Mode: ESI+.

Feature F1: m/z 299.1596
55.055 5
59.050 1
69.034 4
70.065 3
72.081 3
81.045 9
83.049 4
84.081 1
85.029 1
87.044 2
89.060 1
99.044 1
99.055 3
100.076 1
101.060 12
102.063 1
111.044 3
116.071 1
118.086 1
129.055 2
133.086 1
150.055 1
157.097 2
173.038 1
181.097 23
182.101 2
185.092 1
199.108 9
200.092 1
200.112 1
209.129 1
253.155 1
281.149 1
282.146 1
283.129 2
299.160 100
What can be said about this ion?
Tentative composition C14H23N2O5+. This ion alone may not settle the call. RT = 31 s.
Annotated peaks: 299.160 = C14H23N2O5+ precursor; 283.129 = C13H19N2O5+ loss of CH4; 253.155 = C13H21N2O3+ loss of CH2O2; 209.129 = C11H17N2O2+ loss of C3H6O3; 199.108 = C9H15N2O3+; 185.092 = C8H13N2O3+; 181.097 = C9H13N2O2+; 157.097 = C7H13N2O2+; 150.055 = C8H8NO2+; 129.055 = C6H9O3+; 118.086 = C5H12NO2+; 116.071 = C5H10NO2+; 111.044 = C6H7O2+; 101.060 = C5H9O2+; 99.055 = C4H7N2O+; 87.044 = C4H7O2+; 85.029 = C4H5O2+; 83.049 = C5H7O+; 81.045 = C4H5N2+; 72.081 = C4H10N+; 70.065 = C4H8N+; 69.034 = C4H5O+; 59.050 = C3H7O+; 55.055 = C4H7+

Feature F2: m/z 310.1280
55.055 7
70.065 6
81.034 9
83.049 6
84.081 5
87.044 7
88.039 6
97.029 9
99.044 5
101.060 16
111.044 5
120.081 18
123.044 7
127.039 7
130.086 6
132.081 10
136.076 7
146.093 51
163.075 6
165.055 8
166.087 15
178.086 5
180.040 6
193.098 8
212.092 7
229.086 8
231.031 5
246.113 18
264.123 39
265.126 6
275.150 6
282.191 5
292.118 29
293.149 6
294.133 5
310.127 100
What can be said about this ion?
Likely formula C15H19NO6 ([M+H]+, ion C15H20NO6+). RT = 34 s.
Annotated peaks: 310.127 = C15H20NO6+ precursor; 292.118 = C15H18NO5+ loss of H2O; 264.123 = C14H18NO4+ loss of CH2O2; 246.113 = C14H16NO3+ loss of CH2O2 + H2O; 229.086 = C14H13O3+ loss of CH7NO3; 212.092 = C10H14NO4+ loss of C5H6O2; 178.086 = C10H12NO2+; 166.087 = C9H12NO2+; 165.055 = C9H9O3+; 163.075 = C10H11O2+; 136.076 = C8H10NO+; 132.081 = C9H10N+; 130.086 = C6H12NO2+; 127.039 = C6H7O3+; 123.044 = C7H7O2+; 120.081 = C8H10N+; 111.044 = C6H7O2+; 101.060 = C5H9O2+; 99.044 = C5H7O2+; 97.029 = C5H5O2+; 88.039 = C3H6NO2+; 87.044 = C4H7O2+; 84.081 = C5H10N+; 83.049 = C5H7O+; 81.034 = C5H5O+; 70.065 = C4H8N+; 55.055 = C4H7+

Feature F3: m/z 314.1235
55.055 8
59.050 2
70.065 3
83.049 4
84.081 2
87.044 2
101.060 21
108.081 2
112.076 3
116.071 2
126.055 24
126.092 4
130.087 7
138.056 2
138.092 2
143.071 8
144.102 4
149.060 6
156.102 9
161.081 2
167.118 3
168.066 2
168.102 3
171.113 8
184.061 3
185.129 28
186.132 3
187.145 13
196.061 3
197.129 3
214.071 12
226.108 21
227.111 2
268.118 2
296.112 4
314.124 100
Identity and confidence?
Composition C14H20NO7+; not identified further. A better scan would help confirm this. RT = 35 s.
Annotated peaks: 314.124 = C14H20NO7+ precursor; 296.112 = C14H18NO6+ loss of H2O; 268.118 = C13H18NO5+ loss of CH2O2; 226.108 = C11H16NO4+ loss of C3H4O3; 214.071 = C9H12NO5+; 196.061 = C9H10NO4+; 184.061 = C8H10NO4+; 168.102 = C9H14NO2+; 168.066 = C8H10NO3+; 161.081 = C7H13O4+; 156.102 = C8H14NO2+; 149.060 = C9H9O2+; 144.102 = C7H14NO2+; 143.071 = C7H11O3+; 138.092 = C8H12NO+; 138.056 = C7H8NO2+; 130.087 = C6H12NO2+; 126.092 = C7H12NO+; 126.055 = C6H8NO2+; 116.071 = C5H10NO2+; 112.076 = C6H10NO+; 108.081 = C7H10N+; 101.060 = C5H9O2+; 87.044 = C4H7O2+; 84.081 = C5H10N+; 83.049 = C5H7O+; 70.065 = C4H8N+; 59.050 = C3H7O+; 55.055 = C4H7+

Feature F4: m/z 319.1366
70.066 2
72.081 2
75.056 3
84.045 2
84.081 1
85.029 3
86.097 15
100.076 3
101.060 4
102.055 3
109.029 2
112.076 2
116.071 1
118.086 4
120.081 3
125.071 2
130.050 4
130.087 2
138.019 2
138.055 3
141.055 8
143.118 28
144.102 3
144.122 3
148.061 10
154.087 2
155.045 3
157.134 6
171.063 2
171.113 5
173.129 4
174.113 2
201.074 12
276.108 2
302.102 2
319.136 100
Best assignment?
By mass alone: 174.113 C8H16NO3+, 173.129 C8H17N2O2+, 171.113 C8H15N2O2+, 157.134 C8H17N2O+, 155.045 C6H7N2O3+, 154.087 C8H12NO2+, 148.061 C5H10NO4+, 144.102 C7H14NO2+, 143.118 C7H15N2O+, 141.055 C7H9O3+, 138.055 C7H8NO2+, 130.087 C6H12NO2+, 130.050 C5H8NO3+, 125.071 C6H9N2O+, 120.081 C8H10N+, 118.086 C5H12NO2+, 116.071 C5H10NO2+, 112.076 C6H10NO+, 109.029 C6H5O2+, 102.055 C4H8NO2+, 101.060 C5H9O2+, 100.076 C5H10NO+, 86.097 C5H12N+, 85.029 C4H5O2+, 84.081 C5H10N+, 84.045 C4H6NO+, 75.056 C2H7N2O+, 72.081 C4H10N+, 70.066 C4H8N+. Commonly read as 86.097 (leucine or isoleucine immonium), though other structures fit. RT = 31 s

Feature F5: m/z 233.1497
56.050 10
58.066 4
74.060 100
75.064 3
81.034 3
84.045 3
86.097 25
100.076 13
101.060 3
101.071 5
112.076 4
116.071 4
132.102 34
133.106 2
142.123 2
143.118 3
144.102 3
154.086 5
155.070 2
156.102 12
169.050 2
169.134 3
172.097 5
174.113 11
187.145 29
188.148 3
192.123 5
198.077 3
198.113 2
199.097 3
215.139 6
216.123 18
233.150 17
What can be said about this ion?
Likely formula C10H20N2O4 ([M+H]+, ion C10H21N2O4+). RT = 35 s.
Annotated peaks: 233.150 = C10H21N2O4+ precursor; 216.123 = C10H18NO4+ loss of NH3; 215.139 = C10H19N2O3+ loss of H2O; 192.123 = C8H18NO4+ loss of C2H3N; 187.145 = C9H19N2O2+ loss of CH2O2; 174.113 = C8H16NO3+ loss of C2H5NO; 172.097 = C8H14NO3+ loss of C2H7NO; 156.102 = C8H14NO2+ loss of C2H7NO2; 154.086 = C8H12NO2+ loss of C2H9NO2; 132.102 = C6H14NO2+; 112.076 = C6H10NO+; 101.071 = C4H9N2O+; 100.076 = C5H10NO+; 86.097 = C5H12N+; 74.060 = C3H8NO+; 56.050 = C3H6N+
Ranked candidates for C10H20N2O4 [M+H]+: Threonylleucine, CC(C)CC(NC(=O)C(N)C(C)O)C(=O)O (0.30); Thr-Ile, CCC(C)C(NC(=O)C(N)C(C)O)C(=O)O (0.10); none of these (0.60)

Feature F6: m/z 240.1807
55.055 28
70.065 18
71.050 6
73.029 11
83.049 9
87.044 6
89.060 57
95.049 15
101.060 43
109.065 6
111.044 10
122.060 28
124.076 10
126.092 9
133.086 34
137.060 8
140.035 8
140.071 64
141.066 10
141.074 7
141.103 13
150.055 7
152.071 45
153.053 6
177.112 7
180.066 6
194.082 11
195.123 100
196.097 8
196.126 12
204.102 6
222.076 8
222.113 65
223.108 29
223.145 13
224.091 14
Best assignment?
Composition C10H26NO5+; not identified further. A better scan would help confirm this. RT = 35 s

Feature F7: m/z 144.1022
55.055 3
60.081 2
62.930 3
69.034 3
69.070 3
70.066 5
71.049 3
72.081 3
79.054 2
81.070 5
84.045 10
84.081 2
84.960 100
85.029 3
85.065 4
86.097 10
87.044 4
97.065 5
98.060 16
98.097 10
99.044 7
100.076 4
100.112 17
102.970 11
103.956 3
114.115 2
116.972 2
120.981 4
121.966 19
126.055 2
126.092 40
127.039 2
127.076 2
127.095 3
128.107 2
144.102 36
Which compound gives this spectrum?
Tentative composition C7H14NO2+. RT = 36 s

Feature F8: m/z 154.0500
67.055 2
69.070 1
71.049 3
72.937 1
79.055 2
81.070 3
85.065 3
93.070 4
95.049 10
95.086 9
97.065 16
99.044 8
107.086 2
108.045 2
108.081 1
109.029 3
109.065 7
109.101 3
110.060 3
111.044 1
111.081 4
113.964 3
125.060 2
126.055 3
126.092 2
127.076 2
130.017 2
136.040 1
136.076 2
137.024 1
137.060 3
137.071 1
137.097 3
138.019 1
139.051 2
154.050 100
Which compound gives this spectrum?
Tentative composition C7H8NO3+. RT = 36 s

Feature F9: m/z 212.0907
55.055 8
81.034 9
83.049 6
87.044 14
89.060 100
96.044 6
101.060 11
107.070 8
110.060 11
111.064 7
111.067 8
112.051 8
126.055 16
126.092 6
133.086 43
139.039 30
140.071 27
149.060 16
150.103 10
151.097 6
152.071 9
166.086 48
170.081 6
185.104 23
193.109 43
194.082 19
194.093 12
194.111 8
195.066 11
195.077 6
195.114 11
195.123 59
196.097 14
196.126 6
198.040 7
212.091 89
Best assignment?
Precursor loses CH2O2 to 166.086. By mass alone: 152.071 C8H10NO2+, 151.097 C6H15O4+, 140.071 C7H10NO2+, 139.039 C7H7O3+, 133.086 C6H13O3+, 126.092 C7H12NO+, 126.055 C6H8NO2+, 111.067 C4H7N4+, 110.060 C6H8NO+, 107.070 C4H11O3+, 101.060 C5H9O2+, 96.044 C5H6NO+, 89.060 C4H9O2+, 87.044 C4H7O2+, 83.049 C5H7O+, 81.034 C5H5O+, 55.055 C4H7+. Commonly read as 133.086 (polyethylene glycol unit), 89.060 (polyethylene glycol unit), though other structures fit. RT = 37 s

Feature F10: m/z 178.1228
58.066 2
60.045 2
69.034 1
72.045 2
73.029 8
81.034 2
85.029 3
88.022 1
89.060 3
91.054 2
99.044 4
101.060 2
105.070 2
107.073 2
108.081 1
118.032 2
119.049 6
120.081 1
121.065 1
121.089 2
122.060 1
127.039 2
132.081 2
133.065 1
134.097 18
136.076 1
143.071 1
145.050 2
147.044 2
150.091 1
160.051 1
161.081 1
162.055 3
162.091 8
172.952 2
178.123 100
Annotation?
Precursor loses C2H6O to 132.081, C3H9N to 119.049. By mass alone: 150.091 C9H12NO+, 136.076 C8H10NO+, 134.097 C9H12N+, 132.081 C9H10N+, 122.060 C7H8NO+, 121.065 C8H9O+, 120.081 C8H10N+, 108.081 C7H10N+, 105.070 C8H9+, 91.054 C7H7+, 81.034 C5H5O+, 72.045 C3H6NO+, 69.034 C4H5O+, 60.045 C2H6NO+, 58.066 C3H8N+. RT = 33 s

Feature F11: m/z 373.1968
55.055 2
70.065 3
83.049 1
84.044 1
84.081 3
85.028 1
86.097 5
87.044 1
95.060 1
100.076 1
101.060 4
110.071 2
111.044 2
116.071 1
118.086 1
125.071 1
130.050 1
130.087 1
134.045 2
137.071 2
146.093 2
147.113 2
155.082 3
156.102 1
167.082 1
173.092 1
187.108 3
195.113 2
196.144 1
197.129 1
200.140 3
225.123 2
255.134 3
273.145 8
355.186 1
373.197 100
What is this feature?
Precursor loses H2O to 355.186. Ranked ion formulas (unconfirmed): C17H29N2O7+ (85% of fragment height). The first would be C17H28N2O7 as [M+H]+. Under C17H29N2O7+: fragments: 355.186 C17H27N2O6+, 273.145 C12H21N2O5+, 255.134 C12H19N2O4+, 225.123 C11H17N2O3+, 197.129 C10H17N2O2+, 195.113 C10H15N2O2+, 187.108 C8H15N2O3+, 173.092 C7H13N2O3+, 167.082 C8H11N2O2+, 156.102 C8H14NO2+, 155.082 C7H11N2O2+, 147.113 C6H15N2O2+, 137.071 C7H9N2O+, 134.045 C4H8NO4+, 130.087 C6H12NO2+, 130.050 C5H8NO3+, 125.071 C6H9N2O+, 118.086 C5H12NO2+, 116.071 C5H10NO2+, 111.044 C6H7O2+, 101.060 C5H9O2+, 100.076 C5H10NO+, 95.060 C5H7N2+, 87.044 C4H7O2+, 86.097 C5H12N+, 85.028 C4H5O2+, 84.081 C5H10N+, 84.044 C4H6NO+, 83.049 C5H7O+, 70.065 C4H8N+, 55.055 C4H7+. RT = 30 s

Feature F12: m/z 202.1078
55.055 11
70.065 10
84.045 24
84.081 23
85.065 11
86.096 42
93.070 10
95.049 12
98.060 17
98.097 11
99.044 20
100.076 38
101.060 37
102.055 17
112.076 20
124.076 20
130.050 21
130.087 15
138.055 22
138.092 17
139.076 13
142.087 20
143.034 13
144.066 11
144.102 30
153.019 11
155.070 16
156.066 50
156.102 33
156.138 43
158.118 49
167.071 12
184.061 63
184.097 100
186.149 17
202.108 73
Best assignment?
Likely formula C9H15NO4 ([M+H]+, ion C9H16NO4+). RT = 30 s.
Annotated peaks: 202.108 = C9H16NO4+ precursor; 184.097 = C9H14NO3+ loss of H2O; 167.071 = C9H11O3+ loss of H2O + NH3; 158.118 = C8H16NO2+ loss of CO2; 156.102 = C8H14NO2+ loss of CH2O2; 156.066 = C7H10NO3+ loss of C2H6O; 155.070 = C8H11O3+ loss of CH5NO; 144.102 = C7H14NO2+ loss of C2H2O2; 144.066 = C6H10NO3+ loss of C3H6O; 143.034 = C6H7O4+ loss of C3H9N; 142.087 = C7H12NO2+ loss of C2H4O2; 139.076 = C8H11O2+ loss of CH5NO2; 138.092 = C8H12NO+ loss of CH2O2 + H2O; 138.055 = C7H8NO2+ loss of C2H8O2; 130.087 = C6H12NO2+ loss of C3H4O2; 130.050 = C5H8NO3+ loss of C4H8O; 124.076 = C7H10NO+ loss of C2H6O3; 112.076 = C6H10NO+ loss of C3H6O3; 102.055 = C4H8NO2+; 101.060 = C5H9O2+; 100.076 = C5H10NO+; 99.044 = C5H7O2+; 98.097 = C6H12N+; 98.060 = C5H8NO+; 95.049 = C6H7O+; 93.070 = C7H9+; 86.096 = C5H12N+; 85.065 = C5H9O+; 84.081 = C5H10N+; 84.045 = C4H6NO+; 70.065 = C4H8N+; 55.055 = C4H7+

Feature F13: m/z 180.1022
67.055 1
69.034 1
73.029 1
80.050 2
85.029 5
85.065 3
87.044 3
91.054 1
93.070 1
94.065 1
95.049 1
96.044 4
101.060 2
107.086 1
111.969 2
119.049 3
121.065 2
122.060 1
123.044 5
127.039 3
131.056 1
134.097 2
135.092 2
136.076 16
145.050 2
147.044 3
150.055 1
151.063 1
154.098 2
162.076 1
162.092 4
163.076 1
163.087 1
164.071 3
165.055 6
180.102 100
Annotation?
Likely formula C10H13NO2 ([M+H]+, ion C10H14NO2+). RT = 29 s.
Annotated peaks: 180.102 = C10H14NO2+ precursor; 164.071 = C9H10NO2+ loss of CH4; 163.076 = C10H11O2+ loss of NH3; 162.092 = C10H12NO+ loss of H2O; 150.055 = C8H8NO2+ loss of C2H6; 136.076 = C8H10NO+ loss of C2H4O; 134.097 = C9H12N+ loss of CH2O2; 123.044 = C7H7O2+ loss of C3H7N; 122.060 = C7H8NO+ loss of C3H6O; 121.065 = C8H9O+ loss of C2H5NO; 119.049 = C8H7O+ loss of C2H7NO; 107.086 = C8H11+ loss of C2H3NO2; 101.060 = C5H9O2+ loss of C5H5N; 96.044 = C5H6NO+ loss of C5H8O; 95.049 = C6H7O+ loss of C4H7NO; 94.065 = C6H8N+ loss of C4H6O2; 93.070 = C7H9+ loss of C3H5NO2; 91.054 = C7H7+ loss of C3H7NO2; 87.044 = C4H7O2+ loss of C6H7N; 85.065 = C5H9O+ loss of C5H5NO; 85.029 = C4H5O2+ loss of C6H9N; 80.050 = C5H6N+; 73.029 = C3H5O2+; 69.034 = C4H5O+; 67.055 = C5H7+

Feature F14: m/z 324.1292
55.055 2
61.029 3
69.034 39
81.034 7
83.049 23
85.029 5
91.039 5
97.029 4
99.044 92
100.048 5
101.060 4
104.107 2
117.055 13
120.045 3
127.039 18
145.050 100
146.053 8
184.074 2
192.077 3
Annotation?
Tentative composition C12H22NO9+. RT = 29 s.
Annotated peaks: 145.050 = C6H9O4+; 127.039 = C6H7O3+; 117.055 = C5H9O3+; 99.044 = C5H7O2+; 91.039 = C3H7O3+; 85.029 = C4H5O2+; 83.049 = C5H7O+; 81.034 = C5H5O+; 69.034 = C4H5O+

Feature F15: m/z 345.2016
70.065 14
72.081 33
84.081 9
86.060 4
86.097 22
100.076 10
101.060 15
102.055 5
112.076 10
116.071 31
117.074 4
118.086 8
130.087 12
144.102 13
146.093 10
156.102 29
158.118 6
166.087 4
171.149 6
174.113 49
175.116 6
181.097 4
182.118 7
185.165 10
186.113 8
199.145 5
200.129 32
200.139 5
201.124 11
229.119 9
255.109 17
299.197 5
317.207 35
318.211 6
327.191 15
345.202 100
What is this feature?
Tentative composition C16H29N2O6+. RT = 33 s.
Annotated peaks: 345.202 = C16H29N2O6+ precursor; 327.191 = C16H27N2O5+ loss of H2O; 317.207 = C15H29N2O5+ loss of CO; 299.197 = C15H27N2O4+ loss of CH2O2; 229.119 = C10H17N2O4+; 201.124 = C9H17N2O3+; 200.129 = C10H18NO3+; 199.145 = C10H19N2O2+; 186.113 = C9H16NO3+; 185.165 = C10H21N2O+; 182.118 = C10H16NO2+; 181.097 = C9H13N2O2+; 174.113 = C8H16NO3+; 171.149 = C9H19N2O+; 166.087 = C9H12NO2+; 158.118 = C8H16NO2+; 156.102 = C8H14NO2+; 144.102 = C7H14NO2+; 130.087 = C6H12NO2+; 118.086 = C5H12NO2+; 116.071 = C5H10NO2+; 112.076 = C6H10NO+; 102.055 = C4H8NO2+; 101.060 = C5H9O2+; 100.076 = C5H10NO+; 86.097 = C5H12N+; 86.060 = C4H8NO+; 84.081 = C5H10N+; 72.081 = C4H10N+; 70.065 = C4H8N+

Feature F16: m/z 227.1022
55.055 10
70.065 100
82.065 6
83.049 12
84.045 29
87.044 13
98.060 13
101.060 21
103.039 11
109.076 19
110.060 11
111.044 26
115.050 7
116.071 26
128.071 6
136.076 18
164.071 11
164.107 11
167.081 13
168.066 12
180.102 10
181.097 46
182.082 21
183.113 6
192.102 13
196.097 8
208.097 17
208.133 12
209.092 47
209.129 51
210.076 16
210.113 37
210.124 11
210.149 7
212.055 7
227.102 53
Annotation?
Likely Cyclo(Pro-Glu), O=C(O)CCC1NC(=O)C2CCCN2C1=O or a close isomer (C10H14N2O4, [M+H]+). Likely class: Carboxylic acids and derivatives. RT = 32 s.
Annotated peaks: 227.102 = C10H15N2O4+ precursor; 210.076 = C10H12NO4+ loss of NH3; 209.092 = C10H13N2O3+ loss of H2O; 183.113 = C9H15N2O2+ loss of CO2; 182.082 = C9H12NO3+ loss of CH3NO; 181.097 = C9H13N2O2+ loss of CH2O2; 168.066 = C8H10NO3+ loss of C2H5NO; 167.081 = C8H11N2O2+ loss of C2H4O2; 164.071 = C9H10NO2+ loss of CH5NO2; 136.076 = C8H10NO+ loss of C2H5NO3; 128.071 = C6H10NO2+ loss of C4H5NO2; 116.071 = C5H10NO2+; 115.050 = C4H7N2O2+; 111.044 = C6H7O2+; 110.060 = C6H8NO+; 109.076 = C6H9N2+; 103.039 = C4H7O3+; 101.060 = C5H9O2+; 98.060 = C5H8NO+; 87.044 = C4H7O2+; 84.045 = C4H6NO+; 83.049 = C5H7O+; 82.065 = C5H8N+; 70.065 = C4H8N+; 55.055 = C4H7+
Ranked candidates for C10H14N2O4 [M+H]+: Cyclo(Pro-Glu), O=C(O)CCC1NC(=O)C2CCCN2C1=O (0.70); none of these (0.30)

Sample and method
Sample origin: Homo sapiens
MS platform: Q Exactive
Study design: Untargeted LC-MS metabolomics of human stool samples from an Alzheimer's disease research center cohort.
Material: stool
Study: U19 Stanford ADRC Samples
Tags: metabolomics, stool samples
MassIVE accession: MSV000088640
